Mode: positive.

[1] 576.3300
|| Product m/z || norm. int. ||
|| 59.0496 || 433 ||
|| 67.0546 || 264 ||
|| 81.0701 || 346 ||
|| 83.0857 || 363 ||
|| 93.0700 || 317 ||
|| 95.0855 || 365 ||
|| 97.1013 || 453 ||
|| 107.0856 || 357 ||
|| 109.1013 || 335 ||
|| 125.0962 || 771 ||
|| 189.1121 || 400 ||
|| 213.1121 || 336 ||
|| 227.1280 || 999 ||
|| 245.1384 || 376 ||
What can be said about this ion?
Formula candidates: C28H51NO9P+ (100% of fragment height); C35H46NO6+ (100% of fragment height). Small ions: 109.1013 C8H13+, 107.0856 C8H11+, 97.1013 C7H13+, 95.0855 C7H11+, 93.0700 C7H9+, 83.0857 C6H11+, 81.0701 C6H9+, 67.0546 C5H7+, 59.0496 C3H7O+. tR 216 s.

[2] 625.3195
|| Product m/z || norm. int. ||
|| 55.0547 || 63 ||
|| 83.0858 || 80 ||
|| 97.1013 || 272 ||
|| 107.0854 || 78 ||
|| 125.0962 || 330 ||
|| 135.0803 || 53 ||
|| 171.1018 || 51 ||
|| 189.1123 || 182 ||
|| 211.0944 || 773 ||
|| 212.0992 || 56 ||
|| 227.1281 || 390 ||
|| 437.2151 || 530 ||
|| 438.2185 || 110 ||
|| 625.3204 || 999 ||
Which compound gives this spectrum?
Tentative composition C30H50NaO12+. tR 216 s.
Peak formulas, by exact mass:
  625.3204: C30H50NaO12+ (precursor)
  227.1281: C12H19O4+
  211.0944: C9H16NaO4+
  189.1123: C9H17O4+
  171.1018: C9H15O3+
  135.0803: C9H11O+
  107.0854: C8H11+
  97.1013: C7H13+
  83.0858: C6H11+
  55.0547: C4H7+

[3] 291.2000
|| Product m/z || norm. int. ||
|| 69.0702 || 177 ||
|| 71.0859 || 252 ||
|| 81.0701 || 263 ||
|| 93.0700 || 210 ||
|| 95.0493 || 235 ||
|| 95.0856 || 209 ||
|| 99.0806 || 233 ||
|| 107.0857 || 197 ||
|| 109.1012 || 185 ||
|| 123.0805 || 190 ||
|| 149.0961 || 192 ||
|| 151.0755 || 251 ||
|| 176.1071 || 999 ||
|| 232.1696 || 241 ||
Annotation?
Small ions: 81.0701 C6H9+, 71.0859 C5H11+, 69.0702 C5H9+. tR 216 s.

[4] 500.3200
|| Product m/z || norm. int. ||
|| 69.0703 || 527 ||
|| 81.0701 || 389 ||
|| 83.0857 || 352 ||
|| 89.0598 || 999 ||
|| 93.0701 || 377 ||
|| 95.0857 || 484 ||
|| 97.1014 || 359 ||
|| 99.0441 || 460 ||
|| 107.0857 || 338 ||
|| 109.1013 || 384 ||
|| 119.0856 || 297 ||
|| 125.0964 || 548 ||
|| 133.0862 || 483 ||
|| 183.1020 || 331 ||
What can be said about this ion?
C26H46NO8+; most likely C26H42O8 as [M+NH4]+. No structure assigned. A better scan would help confirm this. (p = 0.88). tR 217 s.
Peak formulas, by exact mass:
  183.1020: C10H15O3+
  133.0862: C6H13O3+
  119.0856: C9H11+
  109.1013: C8H13+
  107.0857: C8H11+
  99.0441: C5H7O2+
  97.1014: C7H13+
  95.0857: C7H11+
  93.0701: C7H9+
  89.0598: C4H9O2+
  83.0857: C6H11+
  81.0701: C6H9+
  69.0703: C5H9+

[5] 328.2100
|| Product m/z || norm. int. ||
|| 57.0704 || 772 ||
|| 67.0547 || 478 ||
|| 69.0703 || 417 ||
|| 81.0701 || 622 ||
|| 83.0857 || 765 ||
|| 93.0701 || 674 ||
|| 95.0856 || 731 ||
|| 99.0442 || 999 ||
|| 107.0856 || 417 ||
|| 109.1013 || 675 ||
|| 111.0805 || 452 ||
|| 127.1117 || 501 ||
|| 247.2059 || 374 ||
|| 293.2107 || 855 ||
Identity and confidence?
Tentative composition C17H30NO5+. A better scan would help confirm this. (p = 0.78). tR 217 s.
Peak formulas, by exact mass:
  127.1117: C8H15O+
  111.0805: C7H11O+
  109.1013: C8H13+
  107.0856: C8H11+
  99.0442: C5H7O2+
  95.0856: C7H11+
  93.0701: C7H9+
  83.0857: C6H11+
  81.0701: C6H9+
  69.0703: C5H9+
  67.0547: C5H7+
  57.0704: C4H9+

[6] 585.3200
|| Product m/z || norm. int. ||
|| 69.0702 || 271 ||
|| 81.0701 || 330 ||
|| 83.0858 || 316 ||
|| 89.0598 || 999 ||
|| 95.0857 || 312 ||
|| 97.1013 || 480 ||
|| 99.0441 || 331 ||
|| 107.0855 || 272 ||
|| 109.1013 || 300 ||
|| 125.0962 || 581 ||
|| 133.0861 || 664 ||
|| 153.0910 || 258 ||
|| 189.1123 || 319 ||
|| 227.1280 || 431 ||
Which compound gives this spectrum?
Tentative composition C26H45N6O9+. This spectrum alone may not be enough to confirm it. (p = 0.53). tR 217 s.
Peak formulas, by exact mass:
  189.1123: C9H17O4+
  153.0910: C9H13O2+
  133.0861: C6H13O3+
  109.1013: C8H13+
  107.0855: C8H11+
  99.0441: C5H7O2+
  97.1013: C7H13+
  95.0857: C7H11+
  89.0598: C4H9O2+
  83.0858: C6H11+
  81.0701: C6H9+
  69.0702: C5H9+

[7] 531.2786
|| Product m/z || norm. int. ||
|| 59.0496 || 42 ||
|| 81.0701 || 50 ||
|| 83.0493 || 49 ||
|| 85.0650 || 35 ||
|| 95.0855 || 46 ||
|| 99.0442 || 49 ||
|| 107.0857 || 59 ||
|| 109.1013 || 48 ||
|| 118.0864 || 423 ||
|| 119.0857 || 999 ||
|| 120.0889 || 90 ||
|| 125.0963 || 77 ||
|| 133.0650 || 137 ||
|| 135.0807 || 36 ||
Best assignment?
Small ions: 119.0857 C9H11+, 118.0864 C5H12NO2+, 107.0857 C8H11+, 81.0701 C6H9+. tR 217 s.

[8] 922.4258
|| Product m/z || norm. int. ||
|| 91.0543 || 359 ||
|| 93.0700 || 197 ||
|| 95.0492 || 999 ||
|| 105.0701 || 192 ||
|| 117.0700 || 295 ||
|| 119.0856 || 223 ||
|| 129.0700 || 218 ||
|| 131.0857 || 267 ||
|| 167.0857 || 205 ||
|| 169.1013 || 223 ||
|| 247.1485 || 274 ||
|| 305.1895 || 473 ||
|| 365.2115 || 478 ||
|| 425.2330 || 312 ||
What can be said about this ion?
Small ions: 169.1013 C13H13+, 131.0857 C10H11+, 129.0700 C10H9+, 119.0856 C9H11+, 117.0700 C9H9+, 105.0701 C8H9+, 93.0700 C7H9+, 91.0543 C7H7+. Possible markers: 91.0543 (benzyl or tropylium). tR 218 s.

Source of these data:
Organism or sample type: Homo sapiens
MS platform: Q Exactive
Study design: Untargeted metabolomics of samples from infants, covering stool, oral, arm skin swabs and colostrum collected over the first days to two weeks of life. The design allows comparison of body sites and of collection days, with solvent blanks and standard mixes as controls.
Material: arm skin swab
Method: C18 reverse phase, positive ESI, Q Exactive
Time: day 0
Extract: ethanol-water (9:1)
Keywords: SEED, untargeted metabolomics, fecal
